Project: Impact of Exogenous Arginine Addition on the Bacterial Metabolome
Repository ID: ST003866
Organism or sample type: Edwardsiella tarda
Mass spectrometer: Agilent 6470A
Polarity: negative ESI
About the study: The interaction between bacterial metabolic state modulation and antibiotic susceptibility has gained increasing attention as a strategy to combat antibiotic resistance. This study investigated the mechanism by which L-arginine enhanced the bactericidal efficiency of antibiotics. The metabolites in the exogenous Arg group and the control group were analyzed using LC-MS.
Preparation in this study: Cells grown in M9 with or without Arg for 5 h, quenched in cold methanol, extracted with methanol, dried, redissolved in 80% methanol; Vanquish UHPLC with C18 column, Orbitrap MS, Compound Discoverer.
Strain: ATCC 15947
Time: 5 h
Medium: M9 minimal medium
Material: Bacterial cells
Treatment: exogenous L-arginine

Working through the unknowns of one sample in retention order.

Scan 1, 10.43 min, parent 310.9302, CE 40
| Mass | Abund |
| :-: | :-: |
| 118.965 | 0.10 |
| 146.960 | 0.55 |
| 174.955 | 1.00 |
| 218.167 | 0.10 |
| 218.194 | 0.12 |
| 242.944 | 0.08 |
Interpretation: Likely inorganic or metal-containing ion. (p = 0.80)

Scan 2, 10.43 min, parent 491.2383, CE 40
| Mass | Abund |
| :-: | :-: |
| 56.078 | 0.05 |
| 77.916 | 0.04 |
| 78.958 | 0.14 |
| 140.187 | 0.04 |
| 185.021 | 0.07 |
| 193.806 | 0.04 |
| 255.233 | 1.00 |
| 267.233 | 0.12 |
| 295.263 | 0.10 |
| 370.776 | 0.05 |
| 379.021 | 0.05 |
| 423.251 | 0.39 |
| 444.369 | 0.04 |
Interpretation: [M-H+HCOONa]- of C20H41O7P; a weak lead is CCCCCCCCCCCCCCCC(=O)OCC(O)COP(=O)(O)OC or something close to it. Class: Glycerophospholipids. Another ion of the same compound would help confirm this. (p = 0.51).
Annotated peaks: 78.958: O3P-; 255.233: C16H31O2-; 267.233: C17H31O2-

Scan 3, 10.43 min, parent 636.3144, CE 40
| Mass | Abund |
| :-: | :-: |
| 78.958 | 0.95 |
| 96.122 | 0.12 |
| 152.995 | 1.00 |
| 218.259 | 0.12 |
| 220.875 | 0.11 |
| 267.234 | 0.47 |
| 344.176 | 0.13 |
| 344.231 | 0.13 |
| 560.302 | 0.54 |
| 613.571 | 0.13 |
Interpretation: Tentatively the lipid PS 23:2;O2 (C29H52NO12P, [M-H]-). (p = 0.62).
Annotated peaks: 78.958: O3P-; 152.995: C3H6O5P-; 267.234: C17H31O2-; 344.231: C18H35NO3P-

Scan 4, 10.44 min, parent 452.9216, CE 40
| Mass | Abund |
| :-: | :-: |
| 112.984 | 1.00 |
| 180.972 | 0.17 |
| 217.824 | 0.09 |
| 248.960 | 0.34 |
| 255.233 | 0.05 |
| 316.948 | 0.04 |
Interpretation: Likely inorganic or metal-containing ion. (p = 0.80)

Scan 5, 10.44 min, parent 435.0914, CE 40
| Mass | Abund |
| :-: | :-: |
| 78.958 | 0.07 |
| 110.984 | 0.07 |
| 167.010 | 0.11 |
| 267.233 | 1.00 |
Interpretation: Likely multiply charged ion. Another ion of the same compound would help confirm this. (p = 0.90) The spectrum may be mixed.

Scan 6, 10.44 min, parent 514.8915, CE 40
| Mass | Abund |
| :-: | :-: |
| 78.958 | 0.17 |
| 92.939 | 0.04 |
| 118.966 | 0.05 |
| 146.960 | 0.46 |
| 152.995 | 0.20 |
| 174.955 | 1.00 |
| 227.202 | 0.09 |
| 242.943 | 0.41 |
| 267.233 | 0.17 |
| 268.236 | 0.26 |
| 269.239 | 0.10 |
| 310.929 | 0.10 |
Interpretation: Likely inorganic or metal-containing ion. This scan alone may not settle the call. (p = 0.78)

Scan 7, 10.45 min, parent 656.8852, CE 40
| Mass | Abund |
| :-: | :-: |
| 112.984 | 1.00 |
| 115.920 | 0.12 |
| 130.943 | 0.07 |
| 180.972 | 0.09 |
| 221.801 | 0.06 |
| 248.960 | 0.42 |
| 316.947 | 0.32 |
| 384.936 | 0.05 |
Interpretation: Likely inorganic or metal-containing ion. (p = 0.80)

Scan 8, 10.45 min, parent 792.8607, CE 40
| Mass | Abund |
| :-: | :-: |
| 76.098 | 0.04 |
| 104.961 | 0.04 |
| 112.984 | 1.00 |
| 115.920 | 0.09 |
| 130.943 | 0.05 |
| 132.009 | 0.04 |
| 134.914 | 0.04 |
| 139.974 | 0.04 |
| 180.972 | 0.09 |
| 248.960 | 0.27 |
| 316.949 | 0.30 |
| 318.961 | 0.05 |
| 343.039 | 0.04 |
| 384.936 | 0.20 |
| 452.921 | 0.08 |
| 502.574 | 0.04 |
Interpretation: Reads as salt cluster ion (C12H8O20F6Na9-). (p = 0.64)

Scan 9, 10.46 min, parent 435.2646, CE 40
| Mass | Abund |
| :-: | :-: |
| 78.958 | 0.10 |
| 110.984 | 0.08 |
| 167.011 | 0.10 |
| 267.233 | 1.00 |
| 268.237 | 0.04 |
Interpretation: Tentative formulas, best first: C20H40N2O6P- (100% of fragment height). The spectrum may be mixed.

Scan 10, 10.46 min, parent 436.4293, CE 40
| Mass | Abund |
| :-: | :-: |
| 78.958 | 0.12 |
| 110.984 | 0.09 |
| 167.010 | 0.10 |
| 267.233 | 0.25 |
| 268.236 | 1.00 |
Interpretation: Tentative formulas, best first: C27H54N3O- (35% of fragment height). The spectrum may be mixed.

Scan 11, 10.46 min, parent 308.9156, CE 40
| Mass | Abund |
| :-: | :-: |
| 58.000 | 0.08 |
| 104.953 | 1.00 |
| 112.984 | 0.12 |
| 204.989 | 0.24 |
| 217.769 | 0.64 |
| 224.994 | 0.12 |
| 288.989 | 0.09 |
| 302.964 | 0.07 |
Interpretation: Likely inorganic or metal-containing ion. (p = 0.65)

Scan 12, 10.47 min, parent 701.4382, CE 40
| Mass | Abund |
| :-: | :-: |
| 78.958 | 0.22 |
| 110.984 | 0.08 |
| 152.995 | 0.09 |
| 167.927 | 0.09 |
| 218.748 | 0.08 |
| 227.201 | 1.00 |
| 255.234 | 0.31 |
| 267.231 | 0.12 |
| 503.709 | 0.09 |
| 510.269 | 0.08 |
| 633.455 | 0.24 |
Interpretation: [M-H+HCOONa]- of C34H67O8P; a weak lead is CCCCCCCCCCCCCCCCC(=O)OC(COC(=O)CCCCCCCCCCCC)COP(=O)(O)OC or something close to it. Another ion of the same compound would help confirm this. (p = 0.50).
Annotated peaks: 78.958: O3P-; 227.201: C14H27O2-; 255.234: C16H31O2-

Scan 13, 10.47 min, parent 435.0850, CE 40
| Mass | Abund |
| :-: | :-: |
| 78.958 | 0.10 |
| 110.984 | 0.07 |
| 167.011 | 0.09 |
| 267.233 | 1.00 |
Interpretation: Likely multiply charged ion. Another ion of the same compound would help confirm this. (p = 0.90) The spectrum may be mixed.

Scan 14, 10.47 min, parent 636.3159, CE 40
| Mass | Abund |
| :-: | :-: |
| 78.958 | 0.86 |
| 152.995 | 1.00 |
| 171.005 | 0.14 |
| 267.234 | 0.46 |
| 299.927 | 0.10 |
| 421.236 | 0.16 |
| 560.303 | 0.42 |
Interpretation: Tentatively the lipid PS 23:2;O2 (C29H52NO12P, [M-H]-). (p = 0.64).
Annotated peaks: 78.958: O3P-; 152.995: C3H6O5P-; 171.005: C3H8O6P-; 267.234: C17H31O2-

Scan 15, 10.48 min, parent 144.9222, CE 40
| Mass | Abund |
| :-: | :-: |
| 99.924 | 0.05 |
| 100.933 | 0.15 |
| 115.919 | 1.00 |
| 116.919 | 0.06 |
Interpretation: Reads as iron adduct ion (FeC2HO4-). (p = 0.96)
